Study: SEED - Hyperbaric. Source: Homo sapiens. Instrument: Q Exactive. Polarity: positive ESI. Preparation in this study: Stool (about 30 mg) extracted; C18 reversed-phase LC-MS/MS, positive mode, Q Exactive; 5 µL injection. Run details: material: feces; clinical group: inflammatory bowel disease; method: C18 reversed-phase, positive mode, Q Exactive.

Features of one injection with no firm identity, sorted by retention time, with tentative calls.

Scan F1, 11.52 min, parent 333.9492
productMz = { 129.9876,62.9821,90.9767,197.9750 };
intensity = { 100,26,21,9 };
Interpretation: Likely inorganic or metal-containing ion.

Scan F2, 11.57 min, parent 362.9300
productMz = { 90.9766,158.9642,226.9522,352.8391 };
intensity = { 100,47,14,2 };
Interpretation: Probably not a sample metabolite as such: salt cluster ion, C2H9O10SNa6+.

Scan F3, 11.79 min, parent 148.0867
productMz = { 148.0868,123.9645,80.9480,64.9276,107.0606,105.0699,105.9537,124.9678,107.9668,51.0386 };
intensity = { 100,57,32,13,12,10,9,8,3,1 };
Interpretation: Tentative composition C8H10N3+.

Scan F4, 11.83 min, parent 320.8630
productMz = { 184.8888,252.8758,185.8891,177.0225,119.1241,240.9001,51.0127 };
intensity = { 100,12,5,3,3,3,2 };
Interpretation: Likely inorganic or metal-containing ion.

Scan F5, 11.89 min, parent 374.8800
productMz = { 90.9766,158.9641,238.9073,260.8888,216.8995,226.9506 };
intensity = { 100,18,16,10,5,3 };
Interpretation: Likely inorganic or metal-containing ion.

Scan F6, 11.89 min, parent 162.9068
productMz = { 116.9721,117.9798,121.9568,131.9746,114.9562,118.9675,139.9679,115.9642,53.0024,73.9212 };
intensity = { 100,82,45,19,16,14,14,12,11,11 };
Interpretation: Likely inorganic or metal-containing ion.

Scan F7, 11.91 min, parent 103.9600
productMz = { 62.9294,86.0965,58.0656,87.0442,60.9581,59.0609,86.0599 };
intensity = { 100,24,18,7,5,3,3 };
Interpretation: Likely inorganic or metal-containing ion. This scan alone may not settle the call.

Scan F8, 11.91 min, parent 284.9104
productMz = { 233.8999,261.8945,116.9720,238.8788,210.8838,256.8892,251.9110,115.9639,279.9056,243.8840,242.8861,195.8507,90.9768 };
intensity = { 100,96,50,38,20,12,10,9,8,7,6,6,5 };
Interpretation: Likely inorganic or metal-containing ion.

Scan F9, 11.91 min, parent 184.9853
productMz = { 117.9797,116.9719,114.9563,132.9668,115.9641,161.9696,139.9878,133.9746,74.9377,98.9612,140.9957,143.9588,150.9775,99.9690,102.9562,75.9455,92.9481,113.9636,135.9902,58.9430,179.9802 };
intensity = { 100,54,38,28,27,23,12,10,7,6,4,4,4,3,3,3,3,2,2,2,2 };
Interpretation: Likely inorganic or metal-containing ion.

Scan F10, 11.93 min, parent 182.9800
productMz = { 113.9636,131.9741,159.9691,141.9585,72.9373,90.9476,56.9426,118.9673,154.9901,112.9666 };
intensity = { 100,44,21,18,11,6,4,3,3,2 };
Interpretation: Likely inorganic or metal-containing ion.

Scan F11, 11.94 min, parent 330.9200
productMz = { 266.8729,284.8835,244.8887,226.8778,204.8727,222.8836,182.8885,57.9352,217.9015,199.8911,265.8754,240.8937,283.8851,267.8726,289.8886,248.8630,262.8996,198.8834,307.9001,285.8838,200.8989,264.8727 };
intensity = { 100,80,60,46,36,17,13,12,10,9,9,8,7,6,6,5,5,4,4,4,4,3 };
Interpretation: Likely inorganic or metal-containing ion.

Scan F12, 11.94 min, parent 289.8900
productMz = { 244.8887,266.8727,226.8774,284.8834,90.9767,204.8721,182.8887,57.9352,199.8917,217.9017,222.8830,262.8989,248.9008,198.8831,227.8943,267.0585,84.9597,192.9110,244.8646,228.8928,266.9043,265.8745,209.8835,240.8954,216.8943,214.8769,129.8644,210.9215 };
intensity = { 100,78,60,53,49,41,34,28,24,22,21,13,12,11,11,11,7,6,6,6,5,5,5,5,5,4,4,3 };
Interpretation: Likely inorganic or metal-containing ion.

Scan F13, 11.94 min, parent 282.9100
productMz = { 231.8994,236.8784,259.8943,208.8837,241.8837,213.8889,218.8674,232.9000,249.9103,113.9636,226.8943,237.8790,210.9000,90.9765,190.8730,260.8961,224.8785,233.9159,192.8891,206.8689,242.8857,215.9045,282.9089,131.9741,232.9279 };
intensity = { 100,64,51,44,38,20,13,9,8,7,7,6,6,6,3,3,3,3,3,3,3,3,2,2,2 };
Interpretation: Likely inorganic or metal-containing ion.

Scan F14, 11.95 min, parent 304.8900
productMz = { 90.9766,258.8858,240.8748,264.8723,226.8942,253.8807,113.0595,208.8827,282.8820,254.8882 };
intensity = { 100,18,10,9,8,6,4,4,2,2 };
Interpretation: Likely inorganic or metal-containing ion.

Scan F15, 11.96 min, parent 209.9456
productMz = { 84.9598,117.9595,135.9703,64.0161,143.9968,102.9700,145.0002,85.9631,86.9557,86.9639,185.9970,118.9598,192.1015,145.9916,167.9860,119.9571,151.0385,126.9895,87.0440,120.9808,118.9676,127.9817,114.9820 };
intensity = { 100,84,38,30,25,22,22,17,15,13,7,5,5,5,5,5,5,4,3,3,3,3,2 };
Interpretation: Likely inorganic or metal-containing ion.

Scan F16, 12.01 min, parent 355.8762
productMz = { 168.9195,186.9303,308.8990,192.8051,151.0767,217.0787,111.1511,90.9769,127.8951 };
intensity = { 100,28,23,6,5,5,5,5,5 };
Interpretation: Likely inorganic or metal-containing ion.

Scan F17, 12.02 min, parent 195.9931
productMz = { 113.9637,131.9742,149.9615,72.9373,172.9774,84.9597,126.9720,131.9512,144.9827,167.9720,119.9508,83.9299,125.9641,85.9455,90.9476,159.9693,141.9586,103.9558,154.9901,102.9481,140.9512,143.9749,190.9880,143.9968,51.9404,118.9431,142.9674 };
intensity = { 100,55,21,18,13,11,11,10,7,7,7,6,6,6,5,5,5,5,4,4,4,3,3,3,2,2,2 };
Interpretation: Likely inorganic or metal-containing ion.

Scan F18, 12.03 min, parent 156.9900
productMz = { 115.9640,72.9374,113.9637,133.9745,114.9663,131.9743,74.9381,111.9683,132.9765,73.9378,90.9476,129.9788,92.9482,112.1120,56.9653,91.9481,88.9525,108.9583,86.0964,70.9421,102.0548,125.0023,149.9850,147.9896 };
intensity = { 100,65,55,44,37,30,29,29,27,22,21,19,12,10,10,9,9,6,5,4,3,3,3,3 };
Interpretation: Likely inorganic or metal-containing ion.

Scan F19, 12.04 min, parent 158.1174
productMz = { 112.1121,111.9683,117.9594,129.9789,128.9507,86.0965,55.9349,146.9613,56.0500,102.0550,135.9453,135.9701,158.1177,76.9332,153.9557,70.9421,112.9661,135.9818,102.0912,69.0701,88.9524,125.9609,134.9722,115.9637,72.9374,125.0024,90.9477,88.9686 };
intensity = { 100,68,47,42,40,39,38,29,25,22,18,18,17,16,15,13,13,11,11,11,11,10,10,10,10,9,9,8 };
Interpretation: Likely formula C8H15NO2 ([M+H]+, ion C8H16NO2+). Much of the strong signal is not assigned to this ion.
